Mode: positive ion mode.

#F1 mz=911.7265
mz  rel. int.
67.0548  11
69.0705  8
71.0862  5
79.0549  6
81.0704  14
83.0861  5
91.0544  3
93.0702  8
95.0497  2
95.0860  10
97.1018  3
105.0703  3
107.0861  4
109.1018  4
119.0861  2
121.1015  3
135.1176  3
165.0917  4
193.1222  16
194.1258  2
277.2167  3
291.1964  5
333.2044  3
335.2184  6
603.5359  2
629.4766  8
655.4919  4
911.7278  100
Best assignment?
Small ions: 135.1176 C10H15+, 121.1015 C9H13+, 119.0861 C9H11+, 109.1018 C8H13+, 107.0861 C8H11+, 105.0703 C8H9+, 97.1018 C7H13+, 95.0860 C7H11+, 95.0497 C6H7O+, 93.0702 C7H9+, 91.0544 C7H7+, 83.0861 C6H11+, 81.0704 C6H9+, 79.0549 C6H7+, 71.0862 C5H11+, 69.0705 C5H9+, 67.0548 C5H7+. tR 4.8 min.

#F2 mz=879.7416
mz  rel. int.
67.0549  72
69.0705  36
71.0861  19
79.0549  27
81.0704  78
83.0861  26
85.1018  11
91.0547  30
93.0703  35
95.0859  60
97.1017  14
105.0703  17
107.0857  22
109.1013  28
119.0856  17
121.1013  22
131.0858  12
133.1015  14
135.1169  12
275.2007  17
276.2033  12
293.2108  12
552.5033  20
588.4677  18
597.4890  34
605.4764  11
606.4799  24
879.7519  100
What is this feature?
Best ion formula, uncertain: C57H99O6+. tR 4.8 min.
Assigned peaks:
  67.0549 C5H7+
  69.0705 C5H9+
  71.0861 C5H11+
  79.0549 C6H7+
  81.0704 C6H9+
  83.0861 C6H11+
  85.1018 C6H13+
  91.0547 C7H7+
  93.0703 C7H9+
  95.0859 C7H11+
  97.1017 C7H13+
  105.0703 C8H9+
  107.0857 C8H11+
  109.1013 C8H13+
  119.0856 C9H11+
  121.1013 C9H13+
  131.0858 C10H11+
  133.1015 C10H13+
  135.1169 C10H15+
  275.2007 C18H27O2+
  293.2108 C18H29O3+
  597.4890 C39H65O4+
  879.7519 precursor

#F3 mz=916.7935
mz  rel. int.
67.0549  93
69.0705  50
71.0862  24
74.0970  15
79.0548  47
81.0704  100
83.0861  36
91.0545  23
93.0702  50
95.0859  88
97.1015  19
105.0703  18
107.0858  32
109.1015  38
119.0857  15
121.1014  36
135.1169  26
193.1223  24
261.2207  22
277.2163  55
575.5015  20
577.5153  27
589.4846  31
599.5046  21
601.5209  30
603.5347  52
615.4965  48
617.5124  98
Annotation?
Best ion formula, uncertain: C57H106NO7+. tR 4.8 min.
Assigned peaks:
  67.0549 C5H7+
  69.0705 C5H9+
  71.0862 C5H11+
  79.0548 C6H7+
  81.0704 C6H9+
  83.0861 C6H11+
  91.0545 C7H7+
  93.0702 C7H9+
  95.0859 C7H11+
  97.1015 C7H13+
  105.0703 C8H9+
  107.0858 C8H11+
  109.1015 C8H13+
  119.0857 C9H11+
  121.1014 C9H13+
  135.1169 C10H15+
  193.1223 C12H17O2+
  277.2163 C18H29O2+
  589.4846 C37H65O5+
  599.5046 C39H67O4+
  601.5209 C39H69O4+
  603.5347 C39H71O4+

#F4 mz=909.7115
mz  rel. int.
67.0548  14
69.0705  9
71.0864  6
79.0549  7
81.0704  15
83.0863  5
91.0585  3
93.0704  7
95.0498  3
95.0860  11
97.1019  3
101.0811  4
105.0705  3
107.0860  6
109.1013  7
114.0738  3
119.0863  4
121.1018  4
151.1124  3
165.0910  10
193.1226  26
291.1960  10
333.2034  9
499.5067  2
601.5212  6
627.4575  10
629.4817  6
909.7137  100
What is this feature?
Best ion formula, uncertain: C55H98NaO8+. tR 4.8 min.
Assigned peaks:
  67.0548 C5H7+
  69.0705 C5H9+
  71.0864 C5H11+
  79.0549 C6H7+
  81.0704 C6H9+
  83.0863 C6H11+
  93.0704 C7H9+
  95.0498 C6H7O+
  95.0860 C7H11+
  97.1019 C7H13+
  105.0705 C8H9+
  107.0860 C8H11+
  109.1013 C8H13+
  119.0863 C9H11+
  121.1018 C9H13+
  151.1124 C10H15O+
  165.0910 C10H13O2+
  193.1226 C12H17O2+
  291.1960 C18H27O3+
  333.2034 C18H30NaO4+
  629.4817 C39H65O6+
  909.7137 precursor

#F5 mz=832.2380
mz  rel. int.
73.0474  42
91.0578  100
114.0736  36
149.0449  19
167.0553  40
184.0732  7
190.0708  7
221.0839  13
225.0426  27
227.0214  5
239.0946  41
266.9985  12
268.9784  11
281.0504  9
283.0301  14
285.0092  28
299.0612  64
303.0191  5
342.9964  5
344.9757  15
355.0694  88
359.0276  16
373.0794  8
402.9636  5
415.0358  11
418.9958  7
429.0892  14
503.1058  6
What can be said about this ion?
Reads as siloxane background ion. tR 4.8 min.

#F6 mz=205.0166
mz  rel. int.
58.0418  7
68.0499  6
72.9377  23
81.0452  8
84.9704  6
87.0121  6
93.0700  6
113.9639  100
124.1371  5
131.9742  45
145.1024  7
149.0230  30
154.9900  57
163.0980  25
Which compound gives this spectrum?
Reads as inorganic or metal-containing ion. tR 4.9 min.

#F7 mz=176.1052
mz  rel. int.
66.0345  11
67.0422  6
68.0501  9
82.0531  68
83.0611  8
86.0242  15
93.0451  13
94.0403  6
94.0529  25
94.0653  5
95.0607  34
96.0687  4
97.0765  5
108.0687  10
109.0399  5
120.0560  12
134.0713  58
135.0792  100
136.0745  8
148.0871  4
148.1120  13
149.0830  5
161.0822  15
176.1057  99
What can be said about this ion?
Losses from the precursor: CO to 148.1120. Small ions: 148.1120 C10H14N+, 134.0713 C7H8N3+, 120.0560 C6H6N3+, 97.0765 C5H9N2+, 86.0242 C3H4NO2+, 83.0611 C4H7N2+, 68.0501 C4H6N+, 66.0345 C4H4N+. tR 4.9 min.

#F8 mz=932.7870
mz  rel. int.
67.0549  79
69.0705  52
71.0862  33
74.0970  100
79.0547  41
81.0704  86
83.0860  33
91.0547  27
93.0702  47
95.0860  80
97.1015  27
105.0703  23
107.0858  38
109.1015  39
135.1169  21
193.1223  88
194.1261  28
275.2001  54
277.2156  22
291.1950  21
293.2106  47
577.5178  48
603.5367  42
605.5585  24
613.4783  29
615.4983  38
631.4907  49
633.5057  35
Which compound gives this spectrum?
Small ions: 135.1169 C10H15+, 109.1015 C8H13+, 107.0858 C8H11+, 105.0703 C8H9+, 97.1015 C7H13+, 95.0860 C7H11+, 93.0702 C7H9+, 91.0547 C7H7+, 83.0860 C6H11+, 81.0704 C6H9+, 79.0547 C6H7+, 74.0970 C4H12N+, 71.0862 C5H11+, 69.0705 C5H9+, 67.0549 C5H7+. tR 4.9 min.

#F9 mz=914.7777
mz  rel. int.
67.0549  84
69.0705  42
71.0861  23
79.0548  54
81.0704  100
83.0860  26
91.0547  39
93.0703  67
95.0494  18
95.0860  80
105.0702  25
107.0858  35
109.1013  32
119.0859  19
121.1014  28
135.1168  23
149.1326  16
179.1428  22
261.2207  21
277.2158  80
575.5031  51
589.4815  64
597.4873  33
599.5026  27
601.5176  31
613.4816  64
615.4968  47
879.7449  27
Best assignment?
Best ion formula, uncertain: C57H104NO7+. tR 4.9 min.
Assigned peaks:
  67.0549 C5H7+
  69.0705 C5H9+
  71.0861 C5H11+
  79.0548 C6H7+
  81.0704 C6H9+
  83.0860 C6H11+
  91.0547 C7H7+
  93.0703 C7H9+
  95.0494 C6H7O+
  95.0860 C7H11+
  105.0702 C8H9+
  107.0858 C8H11+
  109.1013 C8H13+
  119.0859 C9H11+
  121.1014 C9H13+
  135.1168 C10H15+
  149.1326 C11H17+
  179.1428 C12H19O+
  277.2158 C18H29O2+
  575.5031 C37H67O4+
  597.4873 C39H65O4+
  599.5026 C39H67O4+
  879.7449 C57H99O6+

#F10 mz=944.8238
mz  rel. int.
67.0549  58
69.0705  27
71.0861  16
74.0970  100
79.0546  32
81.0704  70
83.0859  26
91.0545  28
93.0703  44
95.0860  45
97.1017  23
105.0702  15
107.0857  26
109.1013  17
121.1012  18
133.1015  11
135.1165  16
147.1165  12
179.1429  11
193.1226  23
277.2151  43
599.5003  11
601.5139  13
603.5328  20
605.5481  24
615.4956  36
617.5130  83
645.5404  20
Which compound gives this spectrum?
Small ions: 133.1015 C10H13+, 121.1012 C9H13+, 109.1013 C8H13+, 107.0857 C8H11+, 105.0702 C8H9+, 97.1017 C7H13+, 95.0860 C7H11+, 93.0703 C7H9+, 91.0545 C7H7+, 83.0859 C6H11+, 81.0704 C6H9+, 79.0546 C6H7+, 74.0970 C4H12N+, 71.0861 C5H11+, 69.0705 C5H9+, 67.0549 C5H7+. tR 5.0 min.

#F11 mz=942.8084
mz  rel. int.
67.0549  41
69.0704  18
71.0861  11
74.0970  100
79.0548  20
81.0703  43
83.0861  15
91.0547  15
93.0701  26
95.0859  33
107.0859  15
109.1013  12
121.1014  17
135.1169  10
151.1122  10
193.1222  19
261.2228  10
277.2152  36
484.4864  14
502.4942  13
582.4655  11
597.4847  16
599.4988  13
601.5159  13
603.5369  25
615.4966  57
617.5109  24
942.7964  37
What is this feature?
Small ions: 151.1122 C10H15O+, 135.1169 C10H15+, 121.1014 C9H13+, 109.1013 C8H13+, 107.0859 C8H11+, 95.0859 C7H11+, 93.0701 C7H9+, 91.0547 C7H7+, 83.0861 C6H11+, 81.0703 C6H9+, 79.0548 C6H7+, 74.0970 C4H12N+, 71.0861 C5H11+, 69.0704 C5H9+, 67.0549 C5H7+. tR 5.0 min.

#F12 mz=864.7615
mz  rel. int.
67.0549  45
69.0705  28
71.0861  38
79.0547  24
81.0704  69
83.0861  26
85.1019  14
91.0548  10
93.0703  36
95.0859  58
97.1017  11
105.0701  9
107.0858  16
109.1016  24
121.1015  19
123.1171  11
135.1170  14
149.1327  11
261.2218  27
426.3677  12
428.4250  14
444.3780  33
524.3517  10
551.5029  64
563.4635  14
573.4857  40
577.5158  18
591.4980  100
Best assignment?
Ion C53H102NO7+, likely [M+NH4]+ of C53H98O7; structure open. tR 5.0 min.
Assigned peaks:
  67.0549 C5H7+
  69.0705 C5H9+
  71.0861 C5H11+
  79.0547 C6H7+
  81.0704 C6H9+
  83.0861 C6H11+
  85.1019 C6H13+
  91.0548 C7H7+
  93.0703 C7H9+
  95.0859 C7H11+
  97.1017 C7H13+
  105.0701 C8H9+
  107.0858 C8H11+
  109.1016 C8H13+
  121.1015 C9H13+
  123.1171 C9H15+
  135.1170 C10H15+
  149.1327 C11H17+
  261.2218 C18H29O+
  428.4250 C30H54N+
  444.3780 C33H48+•
  551.5029 C35H67O4+
  591.4980 C37H67O5+

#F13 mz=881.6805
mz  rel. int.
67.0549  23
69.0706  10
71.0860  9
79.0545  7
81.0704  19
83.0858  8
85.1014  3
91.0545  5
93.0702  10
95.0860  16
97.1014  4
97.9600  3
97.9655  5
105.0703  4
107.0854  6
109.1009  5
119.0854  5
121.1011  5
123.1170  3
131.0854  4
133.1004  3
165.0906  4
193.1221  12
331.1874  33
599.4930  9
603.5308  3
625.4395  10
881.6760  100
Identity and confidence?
Small ions: 131.0854 C10H11+, 123.1170 C9H15+, 121.1011 C9H13+, 119.0854 C9H11+, 109.1009 C8H13+, 107.0854 C8H11+, 105.0703 C8H9+, 97.1014 C7H13+, 95.0860 C7H11+, 93.0702 C7H9+, 91.0545 C7H7+, 85.1014 C6H13+, 83.0858 C6H11+, 81.0704 C6H9+, 79.0545 C6H7+, 71.0860 C5H11+, 69.0706 C5H9+, 67.0549 C5H7+. tR 5.0 min.

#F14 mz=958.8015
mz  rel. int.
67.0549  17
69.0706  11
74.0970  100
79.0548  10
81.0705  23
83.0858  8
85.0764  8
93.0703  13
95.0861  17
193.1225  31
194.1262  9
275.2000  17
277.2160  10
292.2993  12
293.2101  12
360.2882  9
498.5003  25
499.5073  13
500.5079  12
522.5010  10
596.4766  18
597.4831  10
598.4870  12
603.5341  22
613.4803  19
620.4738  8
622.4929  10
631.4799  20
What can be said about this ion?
Small ions: 95.0861 C7H11+, 93.0703 C7H9+, 85.0764 C4H9N2+, 83.0858 C6H11+, 81.0705 C6H9+, 79.0548 C6H7+, 74.0970 C4H12N+, 69.0706 C5H9+, 67.0549 C5H7+. tR 5.0 min.

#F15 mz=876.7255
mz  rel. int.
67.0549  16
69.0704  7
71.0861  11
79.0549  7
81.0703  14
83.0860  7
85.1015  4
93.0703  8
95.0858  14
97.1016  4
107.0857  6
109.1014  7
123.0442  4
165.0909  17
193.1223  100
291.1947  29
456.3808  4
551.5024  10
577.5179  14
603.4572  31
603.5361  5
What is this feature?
Small ions: 109.1014 C8H13+, 107.0857 C8H11+, 95.0858 C7H11+, 93.0703 C7H9+, 83.0860 C6H11+, 81.0703 C6H9+, 79.0549 C6H7+, 71.0861 C5H11+, 69.0704 C5H9+, 67.0549 C5H7+. tR 5.1 min.

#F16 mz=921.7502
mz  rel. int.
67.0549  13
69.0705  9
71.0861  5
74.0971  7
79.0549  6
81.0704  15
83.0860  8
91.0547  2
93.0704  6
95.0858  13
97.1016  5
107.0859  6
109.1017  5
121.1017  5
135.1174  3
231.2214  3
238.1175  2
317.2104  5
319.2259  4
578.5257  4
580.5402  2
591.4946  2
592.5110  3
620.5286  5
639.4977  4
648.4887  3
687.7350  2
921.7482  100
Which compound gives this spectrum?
Small ions: 135.1174 C10H15+, 121.1017 C9H13+, 109.1017 C8H13+, 107.0859 C8H11+, 97.1016 C7H13+, 95.0858 C7H11+, 93.0704 C7H9+, 91.0547 C7H7+, 83.0860 C6H11+, 81.0704 C6H9+, 79.0549 C6H7+, 74.0971 C4H12N+, 71.0861 C5H11+, 69.0705 C5H9+, 67.0549 C5H7+. tR 5.2 min.

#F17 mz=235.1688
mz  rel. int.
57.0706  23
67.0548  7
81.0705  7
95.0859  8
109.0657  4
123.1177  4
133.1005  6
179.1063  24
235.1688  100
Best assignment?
Likely 3,5-Ditert-butyl-4-hydroxybenzaldehyde, CC(C)(C)c1cc(C=O)cc(C(C)(C)C)c1O (C15H22O2, [M+H]+). tR 5.2 min.
Assigned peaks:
  57.0706 C4H9+ from *C(C)(C)C
  67.0548 C5H7+
  81.0705 C6H9+
  95.0859 C7H11+
  109.0657 C7H9O+
  123.1177 C9H15+
  179.1063 C11H15O2+ from *c1cc(C=O)cc(C(C)(C)C)c1O
  235.1688 precursor
Ranked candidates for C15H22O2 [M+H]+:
  0.83 3,5-Ditert-butyl-4-hydroxybenzaldehyde, CC(C)(C)c1cc(C=O)cc(C(C)(C)C)c1O
  0.06 3,5-Di-tert-butylsalicylaldehyde, CC(C)(C)c1cc(C=O)c(O)c(C(C)(C)C)c1
  0.11 something else

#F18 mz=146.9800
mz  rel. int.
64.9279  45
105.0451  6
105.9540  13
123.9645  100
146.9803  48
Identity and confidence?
Reads as magnesium adduct ion (MgC2H4N2O2Cl+). tR 5.3 min.

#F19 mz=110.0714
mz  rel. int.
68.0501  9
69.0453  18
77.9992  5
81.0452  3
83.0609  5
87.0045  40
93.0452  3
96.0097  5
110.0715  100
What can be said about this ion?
Best ion formula, uncertain: C5H8N3+. tR 5.3 min.

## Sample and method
Acquired on: Q Exactive Plus
Sample: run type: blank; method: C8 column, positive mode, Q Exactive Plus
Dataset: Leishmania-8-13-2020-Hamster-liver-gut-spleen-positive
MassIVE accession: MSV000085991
